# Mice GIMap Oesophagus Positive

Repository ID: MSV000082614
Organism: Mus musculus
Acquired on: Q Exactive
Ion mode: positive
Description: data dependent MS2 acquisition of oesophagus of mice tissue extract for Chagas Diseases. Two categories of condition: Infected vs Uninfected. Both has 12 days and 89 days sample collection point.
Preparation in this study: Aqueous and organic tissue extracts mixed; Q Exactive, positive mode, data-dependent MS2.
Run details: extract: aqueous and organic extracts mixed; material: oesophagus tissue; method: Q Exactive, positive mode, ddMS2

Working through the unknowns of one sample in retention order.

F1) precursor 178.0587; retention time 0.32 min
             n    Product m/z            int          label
             1        56.0499              8       C3H6N+
             2        56.9651             12
             3        58.0656              9       C3H8N+
             4        60.0447             10      C2H6NO+
             5        61.0479              9
             6        62.9820            170
             7        70.0652             45       C4H8N+
             8        74.0239             53     C2H4NO2+
             9        84.0446             12      C4H6NO+
            10        84.0807             25
            11        88.0217             12
            12        95.0602             47      C5H7N2+
            13        96.0446             67      C5H6NO+
            14        97.0286             13      C5H5O2+
            15       109.0760             15      C6H9N2+
            16       110.0713             25 C5H8N3+ histidine immonium
            17       114.0090             10
            18       114.0551            108     C5H8NO2+
            19       117.9871             11
            20       118.0855              8
            21       119.0492             10
            22       132.0052             11   C5H3NNaO2+
            23       132.0200             13
            24       132.0657             63
            25       132.9873              9
            26       133.0373            189   C5H6N2NaO+
            27       136.9966             14
            28       142.0497             12
            29       146.0366             10
            30       149.0128             11
            31       150.0158             14
            32       160.0484             10   C6H7N3NaO+
            33       160.0604             12
            34       160.9820             65
            35       161.0819              9
            36       178.0589           1000 C6H9N3NaO2+ (precursor)
Interpretation: [M+Na]+ of C6H9N3O2, probably histidine, NC(Cc1c[nH]cn1)C(=O)O. Likely class: Carboxylic acids and derivatives.
Candidates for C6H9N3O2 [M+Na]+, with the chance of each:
  histidine, NC(Cc1c[nH]cn1)C(=O)O 0.82
  NC(Cc1cn2n1C2)C(=O)O 0.04
  not listed 0.14

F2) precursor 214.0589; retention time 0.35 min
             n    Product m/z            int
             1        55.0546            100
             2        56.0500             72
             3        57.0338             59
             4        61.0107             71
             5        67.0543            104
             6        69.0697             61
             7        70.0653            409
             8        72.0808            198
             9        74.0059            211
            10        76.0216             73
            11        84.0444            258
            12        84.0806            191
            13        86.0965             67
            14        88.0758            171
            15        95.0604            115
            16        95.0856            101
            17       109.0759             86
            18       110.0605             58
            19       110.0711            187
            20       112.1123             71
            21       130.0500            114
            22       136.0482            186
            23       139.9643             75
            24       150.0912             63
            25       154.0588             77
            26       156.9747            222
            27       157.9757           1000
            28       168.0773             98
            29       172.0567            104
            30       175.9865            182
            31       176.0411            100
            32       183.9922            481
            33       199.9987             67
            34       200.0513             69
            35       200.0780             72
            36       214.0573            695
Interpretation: Tentative composition C6H13KN3O3+. Another ion of the same compound would help confirm this.

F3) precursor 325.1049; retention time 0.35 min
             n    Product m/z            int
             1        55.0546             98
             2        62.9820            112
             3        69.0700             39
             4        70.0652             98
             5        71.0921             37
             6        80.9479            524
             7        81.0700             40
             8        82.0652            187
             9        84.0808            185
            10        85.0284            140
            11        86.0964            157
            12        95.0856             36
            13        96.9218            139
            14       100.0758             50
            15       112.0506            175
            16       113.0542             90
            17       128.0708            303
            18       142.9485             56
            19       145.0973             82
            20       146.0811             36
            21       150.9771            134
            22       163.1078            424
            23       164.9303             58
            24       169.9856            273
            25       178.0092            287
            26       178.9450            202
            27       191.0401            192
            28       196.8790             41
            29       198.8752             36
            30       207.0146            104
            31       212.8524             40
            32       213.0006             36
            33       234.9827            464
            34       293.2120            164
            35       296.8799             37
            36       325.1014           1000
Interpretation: Low-mass fragments fit 163.1078 C6H15N2O3+, 146.0811 C6H12NO3+, 145.0973 C6H13N2O2+, 128.0708 C6H10NO2+, 112.0506 C4H6N3O+, 100.0758 C5H10NO+, 95.0856 C7H11+, 86.0964 C5H12N+, 85.0284 C4H5O2+, 84.0808 C5H10N+, 82.0652 C5H8N+, 81.0700 C6H9+, 70.0652 C4H8N+, 69.0700 C5H9+, 55.0546 C4H7+. Possible markers: 86.0964 (leucine or isoleucine immonium), 84.0808 (lysine or pipecolate immonium), 70.0652 (proline immonium). No confident formula. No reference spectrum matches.

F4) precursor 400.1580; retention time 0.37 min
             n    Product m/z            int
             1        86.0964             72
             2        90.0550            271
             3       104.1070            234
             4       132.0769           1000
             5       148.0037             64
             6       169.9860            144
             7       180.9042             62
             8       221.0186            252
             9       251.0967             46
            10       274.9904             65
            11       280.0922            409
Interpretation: Low-mass fragments fit 104.1070 C5H14NO+, 90.0550 C3H8NO2+, 86.0964 C5H12N+. Possible markers: 104.1070 (choline). No confident formula. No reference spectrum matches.

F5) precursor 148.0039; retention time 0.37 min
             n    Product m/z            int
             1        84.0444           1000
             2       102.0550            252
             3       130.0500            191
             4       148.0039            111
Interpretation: The ion is C2H7NNaO3S+. Another ion of the same compound would help confirm this. Some main peaks are unassigned, so the spectrum may be mixed.

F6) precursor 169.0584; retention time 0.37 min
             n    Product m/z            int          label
             1        67.0544             77        C5H7+
             2        79.0543             74
             3        81.0700            130
             4        95.0493             43
             5        95.0856             74
             6       109.0648             72
             7       109.1013             45
             8       123.0806             56
             9       124.0370             68   C4H7NNaO2+
            10       128.0191             43
            11       137.0600             53
            12       151.0479           1000  C5H8N2NaO2+
            13       152.0319            405   C5H7NNaO3+
            14       169.0591            137 C5H10N2NaO3+ (precursor)
Interpretation: [M+Na]+ of C5H10N2O3, probably Glutamine, NC(=O)CCC(N)C(=O)O. Likely class: Carboxylic acids and derivatives.
Candidates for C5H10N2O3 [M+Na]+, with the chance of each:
  Glutamine, NC(=O)CCC(N)C(=O)O 0.87
  not listed 0.13

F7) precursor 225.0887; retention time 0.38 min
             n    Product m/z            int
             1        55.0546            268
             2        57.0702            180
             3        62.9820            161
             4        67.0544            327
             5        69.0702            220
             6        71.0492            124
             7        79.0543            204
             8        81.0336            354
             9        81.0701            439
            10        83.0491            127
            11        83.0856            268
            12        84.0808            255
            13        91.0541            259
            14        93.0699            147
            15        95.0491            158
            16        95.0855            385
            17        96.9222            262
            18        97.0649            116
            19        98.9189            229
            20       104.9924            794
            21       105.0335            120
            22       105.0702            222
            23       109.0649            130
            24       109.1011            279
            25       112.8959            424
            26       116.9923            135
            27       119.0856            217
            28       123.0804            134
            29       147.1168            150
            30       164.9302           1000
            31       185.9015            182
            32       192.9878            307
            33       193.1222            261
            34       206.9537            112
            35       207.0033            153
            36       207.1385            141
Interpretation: Low-mass fragments fit 123.0804 C8H11O+, 119.0856 C9H11+, 109.0649 C7H9O+, 105.0702 C8H9+, 97.0649 C6H9O+, 95.0855 C7H11+, 95.0491 C6H7O+, 93.0699 C7H9+, 91.0541 C7H7+, 84.0808 C5H10N+, 83.0856 C6H11+, 83.0491 C5H7O+, 81.0701 C6H9+, 81.0336 C5H5O+, 79.0543 C6H7+, 71.0492 C4H7O+, 69.0702 C5H9+, 67.0544 C5H7+, 57.0702 C4H9+, 55.0546 C4H7+. Possible markers: 91.0541 (benzyl or tropylium), 84.0808 (lysine or pipecolate immonium). No confident formula. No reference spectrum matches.

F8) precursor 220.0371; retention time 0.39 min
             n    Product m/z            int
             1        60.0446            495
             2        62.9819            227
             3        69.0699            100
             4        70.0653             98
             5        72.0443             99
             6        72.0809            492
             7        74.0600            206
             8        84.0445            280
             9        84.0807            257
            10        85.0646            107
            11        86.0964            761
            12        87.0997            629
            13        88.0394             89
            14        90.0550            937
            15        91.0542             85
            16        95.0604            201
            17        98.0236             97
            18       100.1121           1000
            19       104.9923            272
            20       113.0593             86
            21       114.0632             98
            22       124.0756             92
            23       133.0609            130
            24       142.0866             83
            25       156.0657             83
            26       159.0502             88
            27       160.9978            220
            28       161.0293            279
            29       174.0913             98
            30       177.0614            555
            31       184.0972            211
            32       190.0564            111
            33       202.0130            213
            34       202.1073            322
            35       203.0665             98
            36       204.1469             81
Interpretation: Tentative composition C9H11KNO3+. This scan alone may not settle the call. Some main peaks are unassigned, so the spectrum may be mixed.

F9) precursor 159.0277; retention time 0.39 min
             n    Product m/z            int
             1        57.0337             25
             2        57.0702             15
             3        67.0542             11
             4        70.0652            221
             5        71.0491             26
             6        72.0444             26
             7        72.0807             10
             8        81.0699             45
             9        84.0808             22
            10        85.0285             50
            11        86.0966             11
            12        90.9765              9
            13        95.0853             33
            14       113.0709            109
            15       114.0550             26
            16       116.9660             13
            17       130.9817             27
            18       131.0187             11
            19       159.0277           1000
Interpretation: Losses from the precursor: C2H2O3 to 85.0285. Low-mass fragments fit 85.0285 C4H5O2+, 71.0491 C4H7O+, 57.0337 C3H5O+. No confident formula. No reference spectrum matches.

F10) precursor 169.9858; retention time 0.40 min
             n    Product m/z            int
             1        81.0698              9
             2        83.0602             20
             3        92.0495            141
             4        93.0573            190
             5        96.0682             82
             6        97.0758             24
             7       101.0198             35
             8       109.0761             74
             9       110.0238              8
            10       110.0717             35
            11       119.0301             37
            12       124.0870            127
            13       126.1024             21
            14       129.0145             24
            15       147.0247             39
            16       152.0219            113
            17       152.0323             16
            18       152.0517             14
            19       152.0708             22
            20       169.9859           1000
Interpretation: No confident formula. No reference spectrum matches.

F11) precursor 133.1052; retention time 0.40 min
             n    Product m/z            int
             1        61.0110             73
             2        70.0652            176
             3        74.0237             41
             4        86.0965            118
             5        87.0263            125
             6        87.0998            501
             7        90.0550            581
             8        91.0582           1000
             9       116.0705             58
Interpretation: The ion is C6H14NO2+. The selected precursor is its M+1 isotope peak.

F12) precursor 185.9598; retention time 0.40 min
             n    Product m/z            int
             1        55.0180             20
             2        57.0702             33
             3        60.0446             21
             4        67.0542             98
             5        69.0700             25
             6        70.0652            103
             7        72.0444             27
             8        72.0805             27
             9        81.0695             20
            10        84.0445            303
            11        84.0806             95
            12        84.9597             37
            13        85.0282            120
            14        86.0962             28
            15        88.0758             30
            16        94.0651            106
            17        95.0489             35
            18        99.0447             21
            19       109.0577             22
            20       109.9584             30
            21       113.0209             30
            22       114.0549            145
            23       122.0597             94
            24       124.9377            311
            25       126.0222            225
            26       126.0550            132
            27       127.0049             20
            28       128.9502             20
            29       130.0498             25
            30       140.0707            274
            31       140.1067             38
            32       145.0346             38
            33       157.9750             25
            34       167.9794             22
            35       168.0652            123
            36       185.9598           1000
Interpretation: No confident formula. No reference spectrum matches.

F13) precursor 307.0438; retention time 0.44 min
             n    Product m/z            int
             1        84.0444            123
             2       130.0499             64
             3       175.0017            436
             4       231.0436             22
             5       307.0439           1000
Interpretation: Losses from the precursor: C5H8O4 to 175.0017. Formula candidates: C8H12N4O7P+ (score 0.67, explains 75%). If right, neutral C8H11N4O7P, [M+H]+. Under C8H12N4O7P+: main product ions: 130.0499 C5H8NO3+, 84.0444 C4H6NO+. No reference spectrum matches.

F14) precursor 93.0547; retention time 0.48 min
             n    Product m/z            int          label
             1        53.0390            336
             2        57.0338           1000       C3H5O+
             3        75.0441             80      C3H7O2+
             4        77.0385            100
             5        91.0542            624
Interpretation: Tentatively Glycerol, OCC(O)CO (C3H8O3, [M+H]+). Likely class: Organooxygen compounds.
Candidates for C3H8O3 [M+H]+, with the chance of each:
  Glycerol, OCC(O)CO 0.70
  not listed 0.30

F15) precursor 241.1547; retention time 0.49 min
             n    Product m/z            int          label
             1        55.0546             27        C4H7+
             2        57.0701             27        C4H9+
             3        58.0654            122       C3H8N+
             4        67.0544             34        C5H7+
             5        69.0700             37        C5H9+
             6        70.0652             25       C4H8N+
             7        79.0544             20        C6H7+
             8        81.0335             12       C5H5O+
             9        81.0699             38        C6H9+
            10        83.0491             13       C5H7O+
            11        83.0856             22       C6H11+
            12        84.0807             73      C5H10N+
            13        91.0541             12        C7H7+
            14        93.0699             31        C7H9+
            15        95.0603             17      C5H7N2+
            16        95.0856             30       C7H11+
            17        96.0682             33
            18        97.0760             15      C5H9N2+
            19        98.0964             12      C6H12N+
            20       107.0854             17       C8H11+
            21       109.0760            132      C6H9N2+
            22       109.1010             22       C8H13+
            23       121.1012             24       C9H13+
            24       124.0871             12
            25       126.1026             40
            26       128.1070             28     C7H14NO+
            27       135.1169             18      C10H15+
            28       142.9481             47
            29       153.0655             23    C7H9N2O2+
            30       163.1113             14     C11H15O+
            31       170.0924             56
            32       181.9793             13
            33       196.0969             48   C10H14NO3+
            34       197.1398             11
            35       223.1694             12
            36       241.1547           1000 C12H21N2O3+ (precursor)
Interpretation: Tentative composition C12H21N2O3+. This scan alone may not settle the call.
Candidates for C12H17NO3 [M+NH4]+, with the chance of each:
  Ethamivan, CCN(CC)C(=O)c1ccc(O)c(OC)c1 0.27
  not listed 0.73
